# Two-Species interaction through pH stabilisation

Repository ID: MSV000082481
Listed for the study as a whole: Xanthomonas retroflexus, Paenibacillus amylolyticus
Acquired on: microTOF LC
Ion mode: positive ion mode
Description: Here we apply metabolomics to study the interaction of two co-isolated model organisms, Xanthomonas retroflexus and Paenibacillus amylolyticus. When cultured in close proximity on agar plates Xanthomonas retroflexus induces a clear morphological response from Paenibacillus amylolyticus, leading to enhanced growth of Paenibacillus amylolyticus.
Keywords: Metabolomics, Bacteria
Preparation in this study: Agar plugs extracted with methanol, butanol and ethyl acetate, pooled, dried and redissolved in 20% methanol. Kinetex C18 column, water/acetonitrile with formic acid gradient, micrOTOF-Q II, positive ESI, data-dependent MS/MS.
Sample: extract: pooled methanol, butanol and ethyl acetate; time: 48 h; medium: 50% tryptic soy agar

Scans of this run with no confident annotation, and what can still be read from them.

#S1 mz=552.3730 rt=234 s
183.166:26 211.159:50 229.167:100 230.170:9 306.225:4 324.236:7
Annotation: Ion C28H50N5O6+, likely [M+H]+ of C28H49N5O6; structure open. A better scan would help confirm this.
Fragment ions: 229.167 C10H21N4O2+
Chance of each structure for C28H49N5O6 [M+H]+: CCC(C)C(N)C(=O)N1CCCC1C(=O)NC(C(=O)N1CCCC1C(=O)NC(C(=O)O)C(C)CC)C(C)CC (in silico): 0.11 | CC(C)CC(N)C(=O)N1CCCC1C(=O)NC(CC(C)C)C(=O)N1CCCC1C(=O)NC(CC(C)C)C(=O)O: 0.04 | other: 0.85

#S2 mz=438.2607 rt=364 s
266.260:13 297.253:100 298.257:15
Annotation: The ion is C20H41NO7P+. A better scan would help confirm this.

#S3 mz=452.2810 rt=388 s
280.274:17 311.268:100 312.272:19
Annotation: The ion is C21H43NO7P+. A better scan would help confirm this.

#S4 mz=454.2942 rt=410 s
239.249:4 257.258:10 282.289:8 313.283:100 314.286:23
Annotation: The ion is C21H45NO7P+. A better scan would help confirm this.

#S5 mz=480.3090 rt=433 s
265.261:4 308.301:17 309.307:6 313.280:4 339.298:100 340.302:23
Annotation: The ion is C23H47NO7P+. A better scan would help confirm this.

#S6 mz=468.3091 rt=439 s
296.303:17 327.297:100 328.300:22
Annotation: The ion is C22H47NO7P+. A better scan would help confirm this.

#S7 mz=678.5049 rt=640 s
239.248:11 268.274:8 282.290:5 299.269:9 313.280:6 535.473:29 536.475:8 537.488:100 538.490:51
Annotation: Best ion formula, uncertain: C36H73NO8P+. A better scan would help confirm this.
Fragment ions: 537.488 C34H65O4+

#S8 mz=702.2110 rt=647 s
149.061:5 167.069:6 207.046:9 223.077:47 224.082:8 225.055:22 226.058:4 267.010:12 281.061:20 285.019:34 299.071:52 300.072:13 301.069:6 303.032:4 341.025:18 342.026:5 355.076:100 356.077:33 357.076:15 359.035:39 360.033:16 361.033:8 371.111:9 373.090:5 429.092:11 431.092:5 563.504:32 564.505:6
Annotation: Reads as siloxane background ion. A better scan would help confirm this.

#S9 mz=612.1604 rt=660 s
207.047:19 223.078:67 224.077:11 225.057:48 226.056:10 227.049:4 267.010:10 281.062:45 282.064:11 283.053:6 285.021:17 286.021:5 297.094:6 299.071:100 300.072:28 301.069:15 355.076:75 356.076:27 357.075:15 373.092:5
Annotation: Reads as siloxane background ion. A better scan would help confirm this.

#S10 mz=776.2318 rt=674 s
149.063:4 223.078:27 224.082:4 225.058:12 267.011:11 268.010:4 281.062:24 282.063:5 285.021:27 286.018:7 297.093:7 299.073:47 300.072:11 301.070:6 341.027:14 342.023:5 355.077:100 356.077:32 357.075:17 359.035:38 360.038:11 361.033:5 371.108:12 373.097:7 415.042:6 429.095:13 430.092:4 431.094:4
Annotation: Reads as siloxane background ion. A better scan would help confirm this.

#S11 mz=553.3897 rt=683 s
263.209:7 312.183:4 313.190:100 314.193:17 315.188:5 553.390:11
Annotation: Best ion formula, uncertain: C30H58NaO5S+. A better scan would help confirm this. Some main peaks are unassigned, so the spectrum may be mixed.

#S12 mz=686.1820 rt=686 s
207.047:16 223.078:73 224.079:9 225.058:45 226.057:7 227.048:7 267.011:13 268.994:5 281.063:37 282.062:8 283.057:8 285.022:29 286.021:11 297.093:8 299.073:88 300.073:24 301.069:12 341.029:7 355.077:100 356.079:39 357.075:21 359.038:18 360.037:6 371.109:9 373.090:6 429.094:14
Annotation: Reads as siloxane background ion. A better scan would help confirm this.

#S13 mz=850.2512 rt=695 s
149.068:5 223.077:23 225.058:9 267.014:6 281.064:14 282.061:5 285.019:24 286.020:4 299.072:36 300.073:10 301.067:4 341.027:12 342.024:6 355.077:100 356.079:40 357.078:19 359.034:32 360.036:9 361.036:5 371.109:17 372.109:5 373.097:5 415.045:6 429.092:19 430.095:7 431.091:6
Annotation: Reads as siloxane background ion. A better scan would help confirm this.

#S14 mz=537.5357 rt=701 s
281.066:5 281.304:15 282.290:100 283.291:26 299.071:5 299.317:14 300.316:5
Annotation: [M+H]+ of C34H68N2O2; a weak lead is N-[2-(hexadecanoylamino)ethyl]hexadecanamide, CCCCCCCCCCCCCCCC(=O)NCCNC(=O)CCCCCCCCCCCCCCC or something close to it.
Chance of each structure for C34H68N2O2 [M+H]+: N-[2-(hexadecanoylamino)ethyl]hexadecanamide, CCCCCCCCCCCCCCCC(=O)NCCNC(=O)CCCCCCCCCCCCCCC: 0.51 | other: 0.49

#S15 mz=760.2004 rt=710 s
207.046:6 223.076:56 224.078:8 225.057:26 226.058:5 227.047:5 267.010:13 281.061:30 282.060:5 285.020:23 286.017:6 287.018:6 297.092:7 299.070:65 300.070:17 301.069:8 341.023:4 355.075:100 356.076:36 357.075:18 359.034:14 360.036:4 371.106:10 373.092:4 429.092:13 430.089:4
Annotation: Reads as siloxane background ion. A better scan would help confirm this.

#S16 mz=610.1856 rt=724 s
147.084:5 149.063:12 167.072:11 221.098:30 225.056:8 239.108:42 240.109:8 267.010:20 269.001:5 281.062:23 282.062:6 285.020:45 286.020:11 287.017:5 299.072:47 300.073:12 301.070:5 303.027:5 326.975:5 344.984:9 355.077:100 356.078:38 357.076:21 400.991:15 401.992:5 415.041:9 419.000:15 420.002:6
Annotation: Reads as siloxane background ion. A better scan would help confirm this.

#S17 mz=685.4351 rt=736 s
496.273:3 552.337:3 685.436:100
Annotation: [M+Na]+ of C42H63O4P, probably Tris(2,4-di-tert-butylphenyl)phosphate, CC(C)(C)c1ccc(OP(=O)(Oc2ccc(C(C)(C)C)cc2C(C)(C)C)Oc2ccc(C(C)(C)C)cc2C(C)(C)C)c(C(C)(C)C)c1. Likely class: Organic phosphoric acids and derivatives. This ion alone may not settle the call.

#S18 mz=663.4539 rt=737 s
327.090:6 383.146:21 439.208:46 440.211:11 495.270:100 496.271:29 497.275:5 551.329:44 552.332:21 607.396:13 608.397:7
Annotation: [M+H]+ of C42H63O4P, probably Tris(2,4-di-tert-butylphenyl)phosphate, CC(C)(C)c1ccc(OP(=O)(Oc2ccc(C(C)(C)C)cc2C(C)(C)C)Oc2ccc(C(C)(C)C)cc2C(C)(C)C)c(C(C)(C)C)c1.
Fragment ions: 383.146 C22H24O4P+ | 439.208 C26H32O4P+ | 495.270 C30H40O4P+ | 551.329 C34H48O4P+ | 607.396 C38H56O4P+ (C4H8 lost)
Chance of each structure for C42H63O4P [M+H]+: Tris(2,4-di-tert-butylphenyl)phosphate, CC(C)(C)c1ccc(OP(=O)(Oc2ccc(C(C)(C)C)cc2C(C)(C)C)Oc2ccc(C(C)(C)C)cc2C(C)(C)C)c(C(C)(C)C)c1: 0.84 | other: 0.16

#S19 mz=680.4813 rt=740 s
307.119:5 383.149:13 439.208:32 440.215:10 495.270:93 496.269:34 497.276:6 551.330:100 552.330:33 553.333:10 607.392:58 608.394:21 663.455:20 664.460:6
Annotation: Best ion formula, uncertain: C42H67NO4P+.
Fragment ions: 439.208 C26H32O4P+ | 495.270 C30H40O4P+ | 496.269 C29H39NO4P+ | 551.330 C34H48O4P+ | 552.330 C33H47NO4P+ | 607.392 C38H56O4P+ (C4H11N lost) | 663.455 C42H64O4P+ (NH3 lost)

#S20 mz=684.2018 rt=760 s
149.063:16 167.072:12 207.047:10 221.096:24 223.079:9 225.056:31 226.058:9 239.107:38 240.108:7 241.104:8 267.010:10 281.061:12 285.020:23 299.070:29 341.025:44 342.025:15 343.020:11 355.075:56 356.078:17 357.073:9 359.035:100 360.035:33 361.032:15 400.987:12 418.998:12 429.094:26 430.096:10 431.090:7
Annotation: Reads as siloxane background ion. A better scan would help confirm this.
